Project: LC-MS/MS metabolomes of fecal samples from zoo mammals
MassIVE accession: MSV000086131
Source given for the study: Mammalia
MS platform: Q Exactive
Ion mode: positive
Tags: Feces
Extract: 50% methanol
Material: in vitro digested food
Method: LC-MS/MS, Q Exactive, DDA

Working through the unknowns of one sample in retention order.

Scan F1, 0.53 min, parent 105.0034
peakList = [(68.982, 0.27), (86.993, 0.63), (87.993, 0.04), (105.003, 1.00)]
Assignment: Precursor loses H2O to 86.993, 2 H2O to 68.982.

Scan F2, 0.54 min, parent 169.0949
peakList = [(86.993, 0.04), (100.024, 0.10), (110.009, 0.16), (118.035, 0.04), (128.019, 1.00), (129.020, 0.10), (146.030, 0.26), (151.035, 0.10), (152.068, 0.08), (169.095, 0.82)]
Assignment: Likely magnesium adduct ion: MgC7H15NO2+.

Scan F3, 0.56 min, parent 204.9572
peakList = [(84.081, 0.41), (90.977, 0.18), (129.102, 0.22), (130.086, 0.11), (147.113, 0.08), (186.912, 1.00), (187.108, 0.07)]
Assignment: No annotation.

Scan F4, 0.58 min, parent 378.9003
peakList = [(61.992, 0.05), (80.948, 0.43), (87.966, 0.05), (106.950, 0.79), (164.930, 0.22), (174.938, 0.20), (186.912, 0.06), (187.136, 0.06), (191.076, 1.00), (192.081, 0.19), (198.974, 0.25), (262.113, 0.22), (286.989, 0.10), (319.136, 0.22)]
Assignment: Reads as inorganic or metal-containing ion. This scan alone may not settle the call.

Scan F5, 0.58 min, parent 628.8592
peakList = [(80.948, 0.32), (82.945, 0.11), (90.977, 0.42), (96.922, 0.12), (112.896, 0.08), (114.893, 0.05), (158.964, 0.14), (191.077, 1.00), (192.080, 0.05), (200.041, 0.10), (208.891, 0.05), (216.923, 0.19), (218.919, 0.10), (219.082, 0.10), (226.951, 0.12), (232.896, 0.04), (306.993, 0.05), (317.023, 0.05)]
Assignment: Reads as inorganic or metal-containing ion.

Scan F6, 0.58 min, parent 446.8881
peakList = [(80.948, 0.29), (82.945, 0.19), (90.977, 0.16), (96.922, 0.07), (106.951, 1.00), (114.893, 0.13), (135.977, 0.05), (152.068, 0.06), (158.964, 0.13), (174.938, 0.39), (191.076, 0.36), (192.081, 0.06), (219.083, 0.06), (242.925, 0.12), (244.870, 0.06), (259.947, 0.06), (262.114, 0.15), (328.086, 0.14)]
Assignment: Reads as inorganic or metal-containing ion.

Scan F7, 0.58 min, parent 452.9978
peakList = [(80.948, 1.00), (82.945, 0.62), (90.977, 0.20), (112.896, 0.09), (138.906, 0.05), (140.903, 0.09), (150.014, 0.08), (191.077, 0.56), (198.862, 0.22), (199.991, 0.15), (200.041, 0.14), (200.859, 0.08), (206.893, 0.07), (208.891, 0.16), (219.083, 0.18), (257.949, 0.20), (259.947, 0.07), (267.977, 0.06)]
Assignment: Reads as inorganic or metal-containing ion.

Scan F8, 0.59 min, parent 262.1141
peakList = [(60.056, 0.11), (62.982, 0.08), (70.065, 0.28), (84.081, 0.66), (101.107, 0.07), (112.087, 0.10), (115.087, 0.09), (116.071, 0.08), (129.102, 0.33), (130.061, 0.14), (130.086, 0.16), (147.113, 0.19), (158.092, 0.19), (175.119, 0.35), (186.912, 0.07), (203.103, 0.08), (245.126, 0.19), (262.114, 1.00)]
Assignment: Ranked ion formulas (unconfirmed): C8H16N5O5+, score 0.51. If right, neutral C8H15N5O5, [M+H]+. Assuming C8H16N5O5+: main product ions: 175.119 C6H15N4O2+, 158.092 C6H12N3O2+, 147.113 C6H15N2O2+, 130.086 C6H12NO2+, 130.061 C4H8N3O2+, 129.102 C6H13N2O+, 116.071 C5H10NO2+, 115.087 C5H11N2O+, 112.087 C5H10N3+, 101.107 C5H13N2+, 84.081 C5H10N+, 70.065 C4H8N+.

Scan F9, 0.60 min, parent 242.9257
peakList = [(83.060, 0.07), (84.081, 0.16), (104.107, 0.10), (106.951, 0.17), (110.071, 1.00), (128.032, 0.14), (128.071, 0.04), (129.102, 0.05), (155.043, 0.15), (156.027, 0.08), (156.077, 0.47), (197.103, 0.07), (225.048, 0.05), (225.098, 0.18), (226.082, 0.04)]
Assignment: Reads as inorganic or metal-containing ion. This scan alone may not settle the call.

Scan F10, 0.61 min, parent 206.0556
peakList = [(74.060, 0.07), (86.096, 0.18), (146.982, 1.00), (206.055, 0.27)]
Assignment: [M+Na]+ of C5H14NO4P; best candidate, uncertain: Phosphocholine, C[N+](C)(C)CCOP(=O)([O-])O. This scan alone may not settle the call.
Assigned peaks: m/z 74.060 C3H8NO+ | m/z 86.096 C5H12N+ | m/z 146.982 C2H5NaO4P+ | m/z 206.055 C5H14NNaO4P+ precursor
Possible structures for C5H14NO4P [M+Na]+ (probability): Phosphocholine, C[N+](C)(C)CCOP(=O)([O-])O: 0.64 | none of these: 0.36

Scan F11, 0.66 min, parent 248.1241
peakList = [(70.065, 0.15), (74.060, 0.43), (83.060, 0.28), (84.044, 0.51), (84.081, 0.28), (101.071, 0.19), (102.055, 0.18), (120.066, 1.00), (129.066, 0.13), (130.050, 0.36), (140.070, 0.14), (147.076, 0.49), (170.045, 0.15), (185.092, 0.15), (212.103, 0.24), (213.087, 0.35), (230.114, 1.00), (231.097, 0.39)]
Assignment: [M+H]+ of C9H17N3O5; a weak lead is Glutaminyl-threonine, CC(O)C(NC(=O)C(N)CCC(N)=O)C(=O)O or something close to it. Likely class: Carboxylic acids and derivatives.
Assigned peaks: m/z 70.065 C4H8N+ | m/z 74.060 C3H8NO+ | m/z 83.060 C4H7N2+ | m/z 84.044 C4H6NO+ | m/z 84.081 C5H10N+ | m/z 101.071 C4H9N2O+ | m/z 102.055 C4H8NO2+ | m/z 120.066 C4H10NO3+ | m/z 129.066 C5H9N2O2+ | m/z 130.050 C5H8NO3+ | m/z 140.070 C7H10NO2+ | m/z 147.076 C5H11N2O3+ | m/z 170.045 C7H8NO4+ | m/z 185.092 C8H13N2O3+ | m/z 212.103 C9H14N3O3+ | m/z 213.087 C9H13N2O4+ | m/z 230.114 C9H16N3O4+ | m/z 231.097 C9H15N2O5+
Possible structures for C9H17N3O5 [M+H]+ (probability): Glutaminyl-threonine, CC(O)C(NC(=O)C(N)CCC(N)=O)C(=O)O: 0.57 | none of these: 0.43

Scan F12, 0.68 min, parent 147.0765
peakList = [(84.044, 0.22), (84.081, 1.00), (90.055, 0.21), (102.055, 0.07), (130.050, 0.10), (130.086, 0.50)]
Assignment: Ion formula C5H11N2O3+; adduct and structure open.

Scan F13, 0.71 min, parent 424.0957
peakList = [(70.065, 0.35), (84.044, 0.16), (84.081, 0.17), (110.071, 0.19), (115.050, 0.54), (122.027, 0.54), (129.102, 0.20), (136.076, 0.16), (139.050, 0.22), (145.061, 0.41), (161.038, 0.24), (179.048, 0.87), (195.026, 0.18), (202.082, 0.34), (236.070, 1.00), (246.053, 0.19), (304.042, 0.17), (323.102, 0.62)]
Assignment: Fragments with one fitting formula: 145.061 C5H9N2O3+, 139.050 C6H7N2O2+, 136.076 C8H10NO+, 129.102 C6H13N2O+, 115.050 C4H7N2O2+, 110.071 C5H8N3+, 84.081 C5H10N+, 84.044 C4H6NO+, 70.065 C4H8N+. Ranked ion formulas (unconfirmed): C21H18N3O5S+, score 0.16.

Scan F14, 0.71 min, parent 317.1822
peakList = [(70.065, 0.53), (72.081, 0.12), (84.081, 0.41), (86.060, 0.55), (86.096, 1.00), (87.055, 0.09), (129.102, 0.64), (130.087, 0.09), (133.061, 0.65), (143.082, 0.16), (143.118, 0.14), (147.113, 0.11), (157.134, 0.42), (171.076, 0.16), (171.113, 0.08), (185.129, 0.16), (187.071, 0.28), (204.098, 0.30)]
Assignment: [M+H]+ of C13H24N4O5; a weak lead is Ile-Ala-Asn, CCC(C)C(N)C(=O)NC(C)C(=O)NC(CC(N)=O)C(=O)O or something close to it. Likely class: Polypeptides.
Assigned peaks: m/z 70.065 C4H8N+ | m/z 72.081 C4H10N+ | m/z 84.081 C5H10N+ | m/z 86.060 C4H8NO+ | m/z 86.096 C5H12N+ | m/z 87.055 C3H7N2O+ | m/z 129.102 C6H13N2O+ | m/z 130.087 C6H12NO2+ | m/z 133.061 C4H9N2O3+ | m/z 143.082 C6H11N2O2+ | m/z 143.118 C7H15N2O+ | m/z 147.113 C6H15N2O2+ | m/z 157.134 C8H17N2O+ | m/z 171.076 C7H11N2O3+ | m/z 171.113 C8H15N2O2+ | m/z 185.129 C9H17N2O2+ | m/z 187.071 C7H11N2O4+ | m/z 204.098 C7H14N3O4+
Possible structures for C13H24N4O5 [M+H]+ (probability): Ile-Ala-Asn, CCC(C)C(N)C(=O)NC(C)C(=O)NC(CC(N)=O)C(=O)O: 0.41 | none of these: 0.59

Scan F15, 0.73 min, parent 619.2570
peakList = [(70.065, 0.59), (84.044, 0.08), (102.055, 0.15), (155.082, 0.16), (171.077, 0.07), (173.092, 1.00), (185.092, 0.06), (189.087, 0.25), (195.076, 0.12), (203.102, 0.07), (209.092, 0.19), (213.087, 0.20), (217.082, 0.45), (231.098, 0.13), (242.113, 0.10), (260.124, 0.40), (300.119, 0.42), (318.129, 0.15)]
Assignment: C24H39N6O13+; most likely C24H38N6O13 as [M+H]+. No structure assigned. Likely class: Polypeptides. This scan alone may not settle the call.
Assigned peaks: m/z 70.065 C4H8N+ | m/z 84.044 C4H6NO+ | m/z 102.055 C4H8NO2+ | m/z 155.082 C7H11N2O2+ | m/z 171.077 C7H11N2O3+ | m/z 173.092 C7H13N2O3+ | m/z 185.092 C8H13N2O3+ | m/z 189.087 C7H13N2O4+ | m/z 195.076 C9H11N2O3+ | m/z 203.102 C8H15N2O4+ | m/z 209.092 C10H13N2O3+ | m/z 213.087 C9H13N2O4+ | m/z 217.082 C8H13N2O5+ | m/z 242.113 C10H16N3O4+ | m/z 260.124 C10H18N3O5+ | m/z 300.119 C12H18N3O6+ | m/z 318.129 C12H20N3O7+
Possible structures for C24H38N6O13 [M+H]+ (probability): CC(O)C(NC(=O)C(N)CCC(=O)O)C(=O)NC(CCC(=O)O)C(=O)N1CCCC1C(=O)NCC(=O)NC(CO)C(=O)O (in silico): 0.14 | none of these: 0.86

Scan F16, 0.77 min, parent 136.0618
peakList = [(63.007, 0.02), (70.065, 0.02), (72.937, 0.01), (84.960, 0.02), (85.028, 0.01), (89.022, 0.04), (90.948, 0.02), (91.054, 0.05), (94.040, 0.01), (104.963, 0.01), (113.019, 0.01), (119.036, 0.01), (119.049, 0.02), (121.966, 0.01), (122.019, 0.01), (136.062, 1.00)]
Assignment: Tentative composition C5H6N5+.

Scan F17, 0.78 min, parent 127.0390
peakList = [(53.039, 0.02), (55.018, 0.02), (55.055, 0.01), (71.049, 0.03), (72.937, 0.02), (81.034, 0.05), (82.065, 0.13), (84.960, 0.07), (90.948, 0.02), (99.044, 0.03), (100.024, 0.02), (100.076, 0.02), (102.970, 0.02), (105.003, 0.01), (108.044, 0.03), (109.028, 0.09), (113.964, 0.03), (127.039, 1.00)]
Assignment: Tentative composition C6H7O3+.

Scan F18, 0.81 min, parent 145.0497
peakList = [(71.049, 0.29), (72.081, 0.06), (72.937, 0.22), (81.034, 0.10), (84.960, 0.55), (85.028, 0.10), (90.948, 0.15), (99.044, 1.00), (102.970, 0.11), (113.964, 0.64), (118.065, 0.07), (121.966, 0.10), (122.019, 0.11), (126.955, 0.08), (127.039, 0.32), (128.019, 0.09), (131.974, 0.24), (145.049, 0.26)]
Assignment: Ion formula C6H9O4+; adduct and structure open.

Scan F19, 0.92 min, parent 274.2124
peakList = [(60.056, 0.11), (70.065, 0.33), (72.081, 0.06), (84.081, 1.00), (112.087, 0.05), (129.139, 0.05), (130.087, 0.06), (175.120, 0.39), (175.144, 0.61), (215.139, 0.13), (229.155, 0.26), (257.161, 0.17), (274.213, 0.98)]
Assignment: C13H28N3O3+; most likely C13H27N3O3 as [M+H]+. No structure assigned. Likely class: Carboxylic acids and derivatives. This scan alone may not settle the call.
Assigned peaks: m/z 70.065 C4H8N+ | m/z 72.081 C4H10N+ | m/z 84.081 C5H10N+ | m/z 112.087 C5H10N3+ | m/z 129.139 C7H17N2+ | m/z 130.087 C6H12NO2+ | m/z 175.144 C8H19N2O2+ | m/z 215.139 C10H19N2O3+ | m/z 229.155 C11H21N2O3+ | m/z 274.213 C13H28N3O3+ precursor
Possible structures for C13H27N3O3 [M+H]+ (probability): CC(C)C(NC(=O)C(N)CCCCN(C)C)C(=O)O (in silico): 0.18 | none of these: 0.82

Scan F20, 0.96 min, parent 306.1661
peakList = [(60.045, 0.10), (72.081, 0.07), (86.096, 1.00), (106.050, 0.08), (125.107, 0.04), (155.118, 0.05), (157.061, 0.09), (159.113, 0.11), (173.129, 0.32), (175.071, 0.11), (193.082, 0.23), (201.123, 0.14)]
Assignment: [M+H]+ of C12H23N3O6; a weak lead is Leu-Ser-Ser, CC(C)CC(N)C(=O)NC(CO)C(=O)NC(CO)C(=O)O or something close to it. Likely class: Polypeptides.
Assigned peaks: m/z 60.045 C2H6NO+ | m/z 72.081 C4H10N+ | m/z 86.096 C5H12N+ | m/z 106.050 C3H8NO3+ | m/z 125.107 C7H13N2+ | m/z 155.118 C8H15N2O+ | m/z 157.061 C6H9N2O3+ | m/z 159.113 C7H15N2O2+ | m/z 173.129 C8H17N2O2+ | m/z 175.071 C6H11N2O4+ | m/z 193.082 C6H13N2O5+ | m/z 201.123 C9H17N2O3+
Possible structures for C12H23N3O6 [M+H]+ (probability): Leu-Ser-Ser, CC(C)CC(N)C(=O)NC(CO)C(=O)NC(CO)C(=O)O: 0.39 | Ile-Ser-Ser, CCC(C)C(N)C(=O)NC(CO)C(=O)NC(CO)C(=O)O: 0.08 | none of these: 0.53

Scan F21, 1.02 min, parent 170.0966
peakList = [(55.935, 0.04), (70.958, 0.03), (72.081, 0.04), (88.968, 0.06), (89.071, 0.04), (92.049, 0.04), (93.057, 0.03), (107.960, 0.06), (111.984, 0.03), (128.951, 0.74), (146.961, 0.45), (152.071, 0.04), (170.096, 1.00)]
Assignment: Tentative composition C12H12N+. Much of the strong signal is not assigned to this ion.

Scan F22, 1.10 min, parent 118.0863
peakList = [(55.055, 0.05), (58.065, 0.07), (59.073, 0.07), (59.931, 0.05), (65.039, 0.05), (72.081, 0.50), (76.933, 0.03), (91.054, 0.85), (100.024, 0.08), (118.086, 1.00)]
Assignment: Ion formula C5H12NO2+; adduct and structure open. This scan alone may not settle the call.

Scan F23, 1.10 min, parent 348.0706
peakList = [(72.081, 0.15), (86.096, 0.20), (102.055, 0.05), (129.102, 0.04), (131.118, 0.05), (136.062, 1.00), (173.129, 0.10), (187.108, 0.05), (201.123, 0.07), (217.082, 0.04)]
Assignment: Likely adenosine 5'-monophosphate, Nc1ncnc2c1ncn2C1OC(COP(=O)(O)O)C(O)C1O or a close isomer (C10H14N5O7P, [M+H]+). Likely class: Purine nucleotides.
Assigned peaks: m/z 72.081 C4H10N+ | m/z 86.096 C5H12N+ | m/z 102.055 C4H8NO2+ | m/z 129.102 C6H13N2O+ | m/z 136.062 C5H6N5+ | m/z 187.108 C8H15N2O3+
Possible structures for C10H14N5O7P [M+H]+ (probability): adenosine 5'-monophosphate, Nc1ncnc2c1ncn2C1OC(COP(=O)(O)O)C(O)C1O: 0.25 | 2'-Adenylic acid, Nc1ncnc2c1ncn2C1OC(CO)C(O)C1OP(=O)(O)O: 0.10 | 3'-AMP, Nc1ncnc2c1ncn2C1OC(CO)C(OP(=O)(O)O)C1O: 0.04 | Alpha-adenosine monophosphate, Nc1ncnc2ncn(C3OC(COP(=O)(O)O)C(O)C3O)c12: 0.03 | none of these: 0.58

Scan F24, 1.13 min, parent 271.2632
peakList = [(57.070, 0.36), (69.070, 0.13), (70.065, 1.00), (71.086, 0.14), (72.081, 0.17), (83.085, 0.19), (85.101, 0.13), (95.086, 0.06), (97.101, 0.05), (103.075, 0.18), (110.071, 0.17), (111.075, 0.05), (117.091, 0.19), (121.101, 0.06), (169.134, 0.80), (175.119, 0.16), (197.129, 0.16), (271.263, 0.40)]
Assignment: Fragments with one fitting formula: 117.091 C6H13O2+, 103.075 C5H11O2+, 97.101 C7H13+, 85.101 C6H13+, 83.085 C6H11+, 71.086 C5H11+, 70.065 C4H8N+, 69.070 C5H9+, 57.070 C4H9+.

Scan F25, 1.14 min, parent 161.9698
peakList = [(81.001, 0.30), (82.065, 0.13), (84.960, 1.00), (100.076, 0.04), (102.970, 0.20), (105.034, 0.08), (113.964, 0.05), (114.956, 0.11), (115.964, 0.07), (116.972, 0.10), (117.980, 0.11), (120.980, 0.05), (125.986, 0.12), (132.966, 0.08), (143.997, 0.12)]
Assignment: Reads as inorganic or metal-containing ion.
